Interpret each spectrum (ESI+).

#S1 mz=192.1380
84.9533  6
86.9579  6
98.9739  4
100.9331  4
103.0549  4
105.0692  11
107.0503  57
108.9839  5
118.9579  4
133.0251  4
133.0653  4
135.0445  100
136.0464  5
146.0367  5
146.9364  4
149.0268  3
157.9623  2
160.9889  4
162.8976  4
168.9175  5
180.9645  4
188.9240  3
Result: Ion formula C12H18NO+; adduct and structure open. This scan alone may not settle the call. Some main peaks are unassigned, so the spectrum may be mixed. tR 139 s.

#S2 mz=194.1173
79.0561  6
85.0753  6
98.0489  6
101.9505  6
105.0681  5
107.0489  43 C7H7O+ (C4H9NO lost)
108.0531  10
134.0671  6
135.0443  100 C8H7O2+ (C3H9N lost)
136.0463  4
136.9484  7
149.9331  8
153.0008  5
154.0700  6
186.9379  8
186.9666  6
194.1160  11 precursor
Result: Ion formula C11H16NO2+; adduct and structure open. This scan alone may not settle the call. tR 88 s.

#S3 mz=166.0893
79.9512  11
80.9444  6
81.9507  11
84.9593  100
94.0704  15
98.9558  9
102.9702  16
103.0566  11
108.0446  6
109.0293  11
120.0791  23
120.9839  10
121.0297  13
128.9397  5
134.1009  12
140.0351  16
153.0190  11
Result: Unknown. tR 60 s.

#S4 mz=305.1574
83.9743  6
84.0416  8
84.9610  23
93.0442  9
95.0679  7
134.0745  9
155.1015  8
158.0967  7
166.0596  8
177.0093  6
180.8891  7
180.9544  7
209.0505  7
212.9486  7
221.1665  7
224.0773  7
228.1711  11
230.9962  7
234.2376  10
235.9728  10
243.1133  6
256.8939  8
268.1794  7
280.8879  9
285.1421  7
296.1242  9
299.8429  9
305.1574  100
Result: By mass alone: 93.0442 C5H5N2+. tR 144 s.

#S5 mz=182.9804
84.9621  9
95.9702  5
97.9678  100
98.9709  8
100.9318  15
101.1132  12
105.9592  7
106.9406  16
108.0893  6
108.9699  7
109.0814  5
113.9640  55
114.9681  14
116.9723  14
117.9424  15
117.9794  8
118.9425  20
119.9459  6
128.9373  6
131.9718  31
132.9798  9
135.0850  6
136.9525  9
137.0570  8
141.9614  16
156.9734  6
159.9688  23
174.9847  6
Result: Likely inorganic or metal-containing ion. tR 94 s.

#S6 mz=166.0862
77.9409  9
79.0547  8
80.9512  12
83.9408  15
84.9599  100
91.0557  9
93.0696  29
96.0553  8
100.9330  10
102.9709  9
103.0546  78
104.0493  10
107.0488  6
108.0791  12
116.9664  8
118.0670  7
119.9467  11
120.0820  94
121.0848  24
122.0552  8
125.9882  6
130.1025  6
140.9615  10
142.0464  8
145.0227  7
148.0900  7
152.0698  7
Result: Ion formula C9H12NO2+; adduct and structure open. This scan alone may not settle the call. tR 63 s.

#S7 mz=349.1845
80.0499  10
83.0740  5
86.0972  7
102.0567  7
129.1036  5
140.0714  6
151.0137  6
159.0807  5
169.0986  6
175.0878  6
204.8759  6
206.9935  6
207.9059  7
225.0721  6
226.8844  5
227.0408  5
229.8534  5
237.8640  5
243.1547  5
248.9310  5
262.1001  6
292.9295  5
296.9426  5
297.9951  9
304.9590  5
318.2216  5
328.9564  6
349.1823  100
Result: Best ion formula, uncertain: C18H23F2N4O+. This scan alone may not settle the call. tR 147 s.

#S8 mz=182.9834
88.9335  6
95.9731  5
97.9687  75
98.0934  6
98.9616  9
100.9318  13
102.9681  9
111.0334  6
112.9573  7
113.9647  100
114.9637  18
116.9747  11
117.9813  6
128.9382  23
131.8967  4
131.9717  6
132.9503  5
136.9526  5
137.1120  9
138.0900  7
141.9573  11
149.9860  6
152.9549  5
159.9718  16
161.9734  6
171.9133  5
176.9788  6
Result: Likely inorganic or metal-containing ion. tR 64 s.

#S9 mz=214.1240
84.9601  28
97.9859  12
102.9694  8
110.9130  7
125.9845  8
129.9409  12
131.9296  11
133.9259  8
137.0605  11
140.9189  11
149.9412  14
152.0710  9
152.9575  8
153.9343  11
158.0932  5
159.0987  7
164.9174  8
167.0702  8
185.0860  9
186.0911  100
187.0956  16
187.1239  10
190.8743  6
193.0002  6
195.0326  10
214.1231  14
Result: Ion formula C14H16NO+; adduct and structure open. This scan alone may not settle the call. Some main peaks are unassigned, so the spectrum may be mixed. tR 173 s.

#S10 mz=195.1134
77.0401  10
98.0599  15 C5H8NO+ (C5H7NO lost)
107.0502  39
110.0566  8
135.0443  100 C8H7O2+ (C2H8N2 lost)
136.0474  13
138.9633  9
151.1230  11 C9H15N2+ (CO2 lost)
162.0765  9
165.9637  8
168.9240  7
175.1446  8
178.9131  9
Result: Ion formula C10H15N2O2+; adduct and structure open. This scan alone may not settle the call. tR 72 s.
Chance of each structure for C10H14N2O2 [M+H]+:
- 4-[(2-aminoethylamino)methyl]benzoic acid, NCCNCc1ccc(C(=O)O)cc1 0.09
- 2-aminoethyl 4-(aminomethyl)benzoate, NCCOC(=O)c1ccc(CN)cc1 0.04
- not listed 0.87

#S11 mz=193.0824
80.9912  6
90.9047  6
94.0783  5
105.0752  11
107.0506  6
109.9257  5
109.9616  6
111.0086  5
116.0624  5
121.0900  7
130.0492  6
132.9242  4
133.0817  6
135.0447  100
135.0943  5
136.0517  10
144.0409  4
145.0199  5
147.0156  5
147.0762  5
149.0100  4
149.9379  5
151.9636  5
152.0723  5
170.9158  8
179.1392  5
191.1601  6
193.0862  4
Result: By mass alone: 130.0492 C5H8NO3+. tR 164 s.

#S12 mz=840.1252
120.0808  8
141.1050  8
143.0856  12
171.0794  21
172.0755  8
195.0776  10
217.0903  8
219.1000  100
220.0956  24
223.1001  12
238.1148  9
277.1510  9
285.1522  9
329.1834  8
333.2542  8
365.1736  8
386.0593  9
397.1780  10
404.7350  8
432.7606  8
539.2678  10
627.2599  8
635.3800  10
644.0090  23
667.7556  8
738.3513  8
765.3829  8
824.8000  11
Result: By mass alone: 143.0856 C11H11+, 120.0808 C8H10N+. tR 173 s.

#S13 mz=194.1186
82.0201  6
85.9450  3
104.9623  7
107.0493  47 C7H7O+ (C4H9NO lost)
108.0524  6
124.0059  6
131.9748  5
134.9268  3
135.0442  100 C8H7O2+ (C3H9N lost)
154.0753  5
168.9285  3
179.0851  5
194.1177  11 precursor
Result: Ion formula C11H16NO2+; adduct and structure open. This scan alone may not settle the call. tR 57 s.
Chance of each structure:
- (4-carboxyphenyl)methyl-trimethylazanium, C[N+](C)(C)Cc1ccc(C(=O)O)cc1 as [M]+ 0.13
- 2-phenyl-2-(trimethylazaniumyl)acetate, C[N+](C)(C)C(C(=O)[O-])c1ccccc1 as [M+H]+ 0.03
- C[N+](C)(C)CC(=O)c1ccc(O)cc1 as [M]+ (in silico) 0.03
- not listed 0.81

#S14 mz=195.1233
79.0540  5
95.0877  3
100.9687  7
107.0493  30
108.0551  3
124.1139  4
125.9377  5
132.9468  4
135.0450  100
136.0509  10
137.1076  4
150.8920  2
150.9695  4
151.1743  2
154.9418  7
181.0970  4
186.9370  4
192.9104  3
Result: Unknown. tR 131 s.

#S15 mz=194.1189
77.0398  5
102.9472  4
105.0716  5
107.0490  99 C7H7O+ (C4H9NO lost)
108.0561  6
118.9086  4
124.1130  5 C8H14N+ (C3H2O2 lost)
130.9324  4
133.0641  6 C9H9O+ (C2H7NO lost)
133.9234  4
135.0448  100 C8H7O2+ (C3H9N lost)
136.0438  12
140.9826  6
146.9577  6
148.8513  4
148.9147  4
150.9128  7
150.9738  7
158.0193  6
180.0109  5
181.9206  7
183.9310  4
189.9757  5
192.0009  3
194.1217  14
Result: Ion formula C11H16NO2+; adduct and structure open. This scan alone may not settle the call. tR 132 s.

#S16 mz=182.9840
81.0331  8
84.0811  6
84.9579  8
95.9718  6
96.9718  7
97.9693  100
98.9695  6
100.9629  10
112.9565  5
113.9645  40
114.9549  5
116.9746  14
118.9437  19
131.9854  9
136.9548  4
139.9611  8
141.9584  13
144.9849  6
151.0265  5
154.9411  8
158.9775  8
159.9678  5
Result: Likely inorganic or metal-containing ion. tR 98 s.

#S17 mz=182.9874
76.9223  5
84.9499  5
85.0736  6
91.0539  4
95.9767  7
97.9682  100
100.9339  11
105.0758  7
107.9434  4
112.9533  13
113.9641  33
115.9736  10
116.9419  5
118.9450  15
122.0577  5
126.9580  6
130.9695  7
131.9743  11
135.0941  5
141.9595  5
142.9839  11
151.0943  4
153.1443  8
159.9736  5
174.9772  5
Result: Likely inorganic or metal-containing ion. tR 101 s.

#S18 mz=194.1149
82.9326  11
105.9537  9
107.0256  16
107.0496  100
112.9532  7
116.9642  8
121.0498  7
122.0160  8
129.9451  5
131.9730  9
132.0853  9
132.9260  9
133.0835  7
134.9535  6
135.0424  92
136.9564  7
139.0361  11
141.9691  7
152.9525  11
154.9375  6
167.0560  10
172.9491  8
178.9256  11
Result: Neutral losses: C3H9N to 135.0424. tR 89 s.

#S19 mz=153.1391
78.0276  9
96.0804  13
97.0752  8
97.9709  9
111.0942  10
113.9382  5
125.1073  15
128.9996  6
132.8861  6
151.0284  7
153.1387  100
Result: Ion formula C9H17N2+; adduct and structure open. tR 138 s.

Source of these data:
Acquired on: maXis
Run type: blank
Method: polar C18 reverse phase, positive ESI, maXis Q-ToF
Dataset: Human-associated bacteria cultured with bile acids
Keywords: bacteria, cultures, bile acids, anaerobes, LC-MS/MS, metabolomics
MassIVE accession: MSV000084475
